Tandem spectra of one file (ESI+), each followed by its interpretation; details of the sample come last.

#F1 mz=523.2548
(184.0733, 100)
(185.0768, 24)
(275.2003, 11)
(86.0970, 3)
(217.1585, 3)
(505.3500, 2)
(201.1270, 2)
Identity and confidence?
Formula candidates: C28H35N4O6+ (score 0.12, explains 95%). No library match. Eluted at 6.4 min.

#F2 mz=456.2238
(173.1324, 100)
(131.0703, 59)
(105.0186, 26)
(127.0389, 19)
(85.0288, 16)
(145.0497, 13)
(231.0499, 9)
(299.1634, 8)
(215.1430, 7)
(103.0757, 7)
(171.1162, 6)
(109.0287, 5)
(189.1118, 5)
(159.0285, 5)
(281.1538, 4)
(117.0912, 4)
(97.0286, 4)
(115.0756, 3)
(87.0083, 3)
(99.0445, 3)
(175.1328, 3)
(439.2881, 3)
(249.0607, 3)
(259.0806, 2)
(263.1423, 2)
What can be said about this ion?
Formula candidates: C22H34NO9+ (score 0.58, explains 92%). The first would be C22H30O9 as [M+NH4]+. If C22H34NO9+: peaks explained: 281.1538 C19H21O2+, 231.0499 C9H11O7+, 215.1430 C15H19O+, 189.1118 C9H17O4+, 173.1324 C13H17+, 159.0285 C6H7O5+, 145.0497 C6H9O4+, 131.0703 C6H11O3+, 127.0389 C6H7O3+, 117.0912 C6H13O2+, 109.0287 C6H5O2+, 105.0186 C3H5O4+, 103.0757 C5H11O2+, 85.0288 C4H5O2+. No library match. Eluted at 6.4 min.

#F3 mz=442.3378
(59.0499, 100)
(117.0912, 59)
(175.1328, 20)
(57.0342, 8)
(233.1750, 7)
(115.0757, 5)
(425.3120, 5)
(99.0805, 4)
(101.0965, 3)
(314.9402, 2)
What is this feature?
[M+NH4]+ of C21H44O8, probably PPG (7), CC(O)COC(C)COC(C)COC(C)COC(C)COC(C)COC(C)CO. Eluted at 6.3 min.
Structure candidates for C21H44O8 [M+NH4]+, most likely first: 86% PPG (7), CC(O)COC(C)COC(C)COC(C)COC(C)COC(C)COC(C)CO; 3% CC(O)COCC(C)OCC(C)OCC(C)OCC(C)OCC(C)OCC(C)O; 11% none of these
Peak assignments: 425.3120: C21H45O8+ (loss of NH3); 233.1750: C12H25O4+; 175.1328: C9H19O3+; 117.0912: C6H13O2+; 115.0757: C6H11O2+; 59.0499: C3H7O+; 57.0342: C3H5O+

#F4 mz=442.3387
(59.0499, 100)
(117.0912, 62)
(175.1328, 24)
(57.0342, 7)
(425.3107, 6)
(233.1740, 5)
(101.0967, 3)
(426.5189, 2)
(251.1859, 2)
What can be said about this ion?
[M+NH4]+ of C21H44O8, probably PPG (7), CC(O)COC(C)COC(C)COC(C)COC(C)COC(C)COC(C)CO. Likely class: Organooxygen compounds. Eluted at 6.1 min.
Structure candidates for C21H44O8 [M+NH4]+, most likely first: 86% PPG (7), CC(O)COC(C)COC(C)COC(C)COC(C)COC(C)COC(C)CO; 3% CC(O)COCC(C)OCC(C)OCC(C)OCC(C)OCC(C)OCC(C)O; 11% none of these
Peak assignments: 425.3107: C21H45O8+ (loss of NH3); 175.1328: C9H19O3+; 117.0912: C6H13O2+; 59.0499: C3H7O+; 57.0342: C3H5O+

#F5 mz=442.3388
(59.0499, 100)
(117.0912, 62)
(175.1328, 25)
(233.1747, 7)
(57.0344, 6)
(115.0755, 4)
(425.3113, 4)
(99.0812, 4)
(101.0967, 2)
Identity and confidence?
[M+NH4]+ of C21H44O8, probably PPG (7), CC(O)COC(C)COC(C)COC(C)COC(C)COC(C)COC(C)CO. Likely class: Organooxygen compounds. Eluted at 6.1 min.
Structure candidates for C21H44O8 [M+NH4]+, most likely first: 86% PPG (7), CC(O)COC(C)COC(C)COC(C)COC(C)COC(C)COC(C)CO; 3% CC(O)COCC(C)OCC(C)OCC(C)OCC(C)OCC(C)OCC(C)O; 11% none of these
Peak assignments: 233.1747: C12H25O4+; 175.1328: C9H19O3+; 117.0912: C6H13O2+; 115.0755: C6H11O2+; 59.0499: C3H7O+; 57.0344: C3H5O+

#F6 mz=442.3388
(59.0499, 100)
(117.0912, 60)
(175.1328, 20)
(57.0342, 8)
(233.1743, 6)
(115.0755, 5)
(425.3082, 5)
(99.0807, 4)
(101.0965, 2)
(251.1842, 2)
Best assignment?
[M+NH4]+ of C21H44O8, probably PPG (7), CC(O)COC(C)COC(C)COC(C)COC(C)COC(C)COC(C)CO. Eluted at 6.2 min.
Structure candidates for C21H44O8 [M+NH4]+, most likely first: 86% PPG (7), CC(O)COC(C)COC(C)COC(C)COC(C)COC(C)COC(C)CO; 3% CC(O)COCC(C)OCC(C)OCC(C)OCC(C)OCC(C)OCC(C)O; 11% none of these
Peak assignments: 233.1743: C12H25O4+; 175.1328: C9H19O3+; 117.0912: C6H13O2+; 115.0755: C6H11O2+; 99.0807: C6H11O+; 59.0499: C3H7O+; 57.0342: C3H5O+

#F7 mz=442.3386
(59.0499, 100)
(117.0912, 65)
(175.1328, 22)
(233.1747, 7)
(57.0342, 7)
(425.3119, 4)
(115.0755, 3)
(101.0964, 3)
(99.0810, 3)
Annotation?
[M+NH4]+ of C21H44O8, probably PPG (7), CC(O)COC(C)COC(C)COC(C)COC(C)COC(C)COC(C)CO. Eluted at 6.2 min.
Structure candidates for C21H44O8 [M+NH4]+, most likely first: 86% PPG (7), CC(O)COC(C)COC(C)COC(C)COC(C)COC(C)COC(C)CO; 3% CC(O)COCC(C)OCC(C)OCC(C)OCC(C)OCC(C)OCC(C)O; 11% none of these
Peak assignments: 425.3119: C21H45O8+ (loss of NH3); 233.1747: C12H25O4+; 175.1328: C9H19O3+; 117.0912: C6H13O2+; 59.0499: C3H7O+; 57.0342: C3H5O+

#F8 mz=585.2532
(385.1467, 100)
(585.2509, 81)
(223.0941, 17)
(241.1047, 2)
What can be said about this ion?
Best ion formula, uncertain: C26H42NaO13+. This scan alone may not settle the call. Eluted at 6.3 min.
Peak assignments: 585.2509: C26H42NaO13+ precursor; 385.1467: C16H26NaO9+; 223.0941: C10H16NaO4+

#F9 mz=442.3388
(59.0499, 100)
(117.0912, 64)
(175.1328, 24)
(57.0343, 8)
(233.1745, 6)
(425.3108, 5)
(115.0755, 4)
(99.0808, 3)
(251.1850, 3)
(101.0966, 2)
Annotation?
[M+NH4]+ of C21H44O8, probably PPG (7), CC(O)COC(C)COC(C)COC(C)COC(C)COC(C)COC(C)CO. Likely class: Organooxygen compounds. Eluted at 6.2 min.
Structure candidates for C21H44O8 [M+NH4]+, most likely first: 86% PPG (7), CC(O)COC(C)COC(C)COC(C)COC(C)COC(C)COC(C)CO; 3% CC(O)COCC(C)OCC(C)OCC(C)OCC(C)OCC(C)OCC(C)O; 11% none of these
Peak assignments: 425.3108: C21H45O8+ (loss of NH3); 233.1745: C12H25O4+; 175.1328: C9H19O3+; 117.0912: C6H13O2+; 115.0755: C6H11O2+; 59.0499: C3H7O+; 57.0343: C3H5O+

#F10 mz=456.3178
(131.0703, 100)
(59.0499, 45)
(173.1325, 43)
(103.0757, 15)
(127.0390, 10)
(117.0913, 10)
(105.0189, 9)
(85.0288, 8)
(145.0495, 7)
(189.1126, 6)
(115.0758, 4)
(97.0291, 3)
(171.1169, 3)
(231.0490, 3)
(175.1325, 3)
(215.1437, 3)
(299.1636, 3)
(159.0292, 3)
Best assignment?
Ion C21H46NO9+, likely [M+NH4]+ of C21H42O9; structure open. This scan alone may not settle the call. Eluted at 6.3 min.
Structure candidates for C21H42O9 [M+NH4]+, most likely first: 14% CC(O)COC(C)COC(C)COC(C)COC(C)COC(C)COC(C)C(=O)O (in silico); 4% CC(O)COC(C)COC(C)COC(C)COC(C)COC(C)COCCC(=O)O; 82% none of these
Peak assignments: 189.1126: C9H17O4+; 173.1325: C13H17+; 145.0495: C6H9O4+; 131.0703: C6H11O3+; 127.0390: C6H7O3+; 117.0913: C6H13O2+; 115.0758: C6H11O2+; 105.0189: C3H5O4+; 103.0757: C5H11O2+; 85.0288: C4H5O2+; 59.0499: C3H7O+

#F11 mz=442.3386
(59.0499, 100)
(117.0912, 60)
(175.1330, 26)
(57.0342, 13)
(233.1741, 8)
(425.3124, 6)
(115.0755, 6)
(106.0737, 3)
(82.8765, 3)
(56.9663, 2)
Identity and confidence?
[M+NH4]+ of C21H44O8, probably PPG (7), CC(O)COC(C)COC(C)COC(C)COC(C)COC(C)COC(C)CO. Eluted at 6.1 min.
Structure candidates for C21H44O8 [M+NH4]+, most likely first: 86% PPG (7), CC(O)COC(C)COC(C)COC(C)COC(C)COC(C)COC(C)CO; 3% CC(O)COCC(C)OCC(C)OCC(C)OCC(C)OCC(C)OCC(C)O; 11% none of these
Peak assignments: 425.3124: C21H45O8+ (loss of NH3); 175.1330: C9H19O3+; 117.0912: C6H13O2+; 115.0755: C6H11O2+; 59.0499: C3H7O+; 57.0342: C3H5O+

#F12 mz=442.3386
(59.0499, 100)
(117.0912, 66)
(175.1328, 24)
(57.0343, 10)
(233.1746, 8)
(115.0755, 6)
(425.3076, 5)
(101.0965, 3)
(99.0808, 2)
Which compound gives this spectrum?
[M+NH4]+ of C21H44O8, probably PPG (7), CC(O)COC(C)COC(C)COC(C)COC(C)COC(C)COC(C)CO. Likely class: Organooxygen compounds. Eluted at 6.2 min.
Structure candidates for C21H44O8 [M+NH4]+, most likely first: 86% PPG (7), CC(O)COC(C)COC(C)COC(C)COC(C)COC(C)COC(C)CO; 3% CC(O)COCC(C)OCC(C)OCC(C)OCC(C)OCC(C)OCC(C)O; 11% none of these
Peak assignments: 233.1746: C12H25O4+; 175.1328: C9H19O3+; 117.0912: C6H13O2+; 115.0755: C6H11O2+; 59.0499: C3H7O+; 57.0343: C3H5O+

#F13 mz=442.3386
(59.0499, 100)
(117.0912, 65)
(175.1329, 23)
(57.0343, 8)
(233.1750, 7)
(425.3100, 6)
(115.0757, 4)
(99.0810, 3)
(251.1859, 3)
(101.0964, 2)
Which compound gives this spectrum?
[M+NH4]+ of C21H44O8, probably PPG (7), CC(O)COC(C)COC(C)COC(C)COC(C)COC(C)COC(C)CO. Eluted at 6.2 min.
Structure candidates for C21H44O8 [M+NH4]+, most likely first: 86% PPG (7), CC(O)COC(C)COC(C)COC(C)COC(C)COC(C)COC(C)CO; 3% CC(O)COCC(C)OCC(C)OCC(C)OCC(C)OCC(C)OCC(C)O; 11% none of these
Peak assignments: 233.1750: C12H25O4+; 175.1329: C9H19O3+; 117.0912: C6H13O2+; 115.0757: C6H11O2+; 59.0499: C3H7O+; 57.0343: C3H5O+

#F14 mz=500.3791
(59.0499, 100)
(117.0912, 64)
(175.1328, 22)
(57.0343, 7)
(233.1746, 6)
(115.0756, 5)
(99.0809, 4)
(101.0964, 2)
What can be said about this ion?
[M+NH4]+ of C24H50O9, probably PPG (8), CC(O)COC(C)COC(C)COC(C)COC(C)COC(C)COC(C)COC(C)CO. Eluted at 6.6 min.
Structure candidates for C24H50O9 [M+NH4]+, most likely first: 72% PPG (8), CC(O)COC(C)COC(C)COC(C)COC(C)COC(C)COC(C)COC(C)CO; 6% CC(O)COC(C)COC(C)COC(C)COCC(C)OCC(C)OCC(C)OCC(C)O; 22% none of these
Peak assignments: 233.1746: C12H25O4+; 175.1328: C9H19O3+; 117.0912: C6H13O2+; 115.0756: C6H11O2+; 59.0499: C3H7O+; 57.0343: C3H5O+

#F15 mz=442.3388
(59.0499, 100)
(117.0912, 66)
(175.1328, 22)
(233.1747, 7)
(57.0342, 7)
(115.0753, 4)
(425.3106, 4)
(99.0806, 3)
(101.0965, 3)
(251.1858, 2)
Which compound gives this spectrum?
[M+NH4]+ of C21H44O8, probably PPG (7), CC(O)COC(C)COC(C)COC(C)COC(C)COC(C)COC(C)CO. Likely class: Organooxygen compounds. Eluted at 6.2 min.
Structure candidates for C21H44O8 [M+NH4]+, most likely first: 86% PPG (7), CC(O)COC(C)COC(C)COC(C)COC(C)COC(C)COC(C)CO; 3% CC(O)COCC(C)OCC(C)OCC(C)OCC(C)OCC(C)OCC(C)O; 11% none of these
Peak assignments: 233.1747: C12H25O4+; 175.1328: C9H19O3+; 117.0912: C6H13O2+; 115.0753: C6H11O2+; 59.0499: C3H7O+; 57.0342: C3H5O+

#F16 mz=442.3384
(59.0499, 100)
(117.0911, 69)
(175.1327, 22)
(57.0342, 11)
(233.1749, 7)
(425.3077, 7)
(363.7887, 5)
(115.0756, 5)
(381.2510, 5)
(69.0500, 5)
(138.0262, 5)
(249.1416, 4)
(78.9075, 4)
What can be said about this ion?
[M+NH4]+ of C21H44O8, probably PPG (7), CC(O)COC(C)COC(C)COC(C)COC(C)COC(C)COC(C)CO. Likely class: Organooxygen compounds. Eluted at 6.3 min.
Structure candidates for C21H44O8 [M+NH4]+, most likely first: 85% PPG (7), CC(O)COC(C)COC(C)COC(C)COC(C)COC(C)COC(C)CO; 3% CC(O)COCC(C)OCC(C)OCC(C)OCC(C)OCC(C)OCC(C)O; 12% none of these
Peak assignments: 233.1749: C12H25O4+; 175.1327: C9H19O3+; 117.0911: C6H13O2+; 115.0756: C6H11O2+; 59.0499: C3H7O+; 57.0342: C3H5O+

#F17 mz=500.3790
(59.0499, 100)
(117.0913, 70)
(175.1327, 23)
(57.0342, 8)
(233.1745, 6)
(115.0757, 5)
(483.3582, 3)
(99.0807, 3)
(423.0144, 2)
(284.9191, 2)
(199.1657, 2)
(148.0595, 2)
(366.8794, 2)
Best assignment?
[M+NH4]+ of C24H50O9, probably PPG (8), CC(O)COC(C)COC(C)COC(C)COC(C)COC(C)COC(C)COC(C)CO. Likely class: Organooxygen compounds. Eluted at 6.6 min.
Structure candidates for C24H50O9 [M+NH4]+, most likely first: 72% PPG (8), CC(O)COC(C)COC(C)COC(C)COC(C)COC(C)COC(C)COC(C)CO; 6% CC(O)COC(C)COC(C)COC(C)COCC(C)OCC(C)OCC(C)OCC(C)O; 22% none of these
Peak assignments: 233.1745: C12H25O4+; 175.1327: C9H19O3+; 117.0913: C6H13O2+; 115.0757: C6H11O2+; 59.0499: C3H7O+; 57.0342: C3H5O+

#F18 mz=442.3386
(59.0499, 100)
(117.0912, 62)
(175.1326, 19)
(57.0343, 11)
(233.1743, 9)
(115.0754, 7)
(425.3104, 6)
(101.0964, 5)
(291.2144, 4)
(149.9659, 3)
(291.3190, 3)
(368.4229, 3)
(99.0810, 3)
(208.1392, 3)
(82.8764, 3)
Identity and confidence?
[M+NH4]+ of C21H44O8, probably PPG (7), CC(O)COC(C)COC(C)COC(C)COC(C)COC(C)COC(C)CO. Likely class: Organooxygen compounds. Eluted at 6.3 min.
Structure candidates for C21H44O8 [M+NH4]+, most likely first: 86% PPG (7), CC(O)COC(C)COC(C)COC(C)COC(C)COC(C)COC(C)CO; 3% CC(O)COCC(C)OCC(C)OCC(C)OCC(C)OCC(C)OCC(C)O; 11% none of these
Peak assignments: 425.3104: C21H45O8+ (loss of NH3); 233.1743: C12H25O4+; 175.1326: C9H19O3+; 117.0912: C6H13O2+; 115.0754: C6H11O2+; 101.0964: C6H13O+; 59.0499: C3H7O+; 57.0343: C3H5O+

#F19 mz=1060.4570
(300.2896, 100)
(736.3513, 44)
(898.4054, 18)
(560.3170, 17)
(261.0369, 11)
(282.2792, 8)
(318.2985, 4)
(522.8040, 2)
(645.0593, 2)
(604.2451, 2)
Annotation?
Mass differences fit C6H10O5 to 898.4054, C12H20O10 to 736.3513. Formula: undetermined. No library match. Eluted at 6.6 min.

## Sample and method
Source: Oxalis triangularis
MS platform: Orbitrap Fusion
Setting: botanical garden, adult live plants
Material: leaf
Study: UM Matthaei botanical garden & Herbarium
Keywords: Plant peptides
Accession: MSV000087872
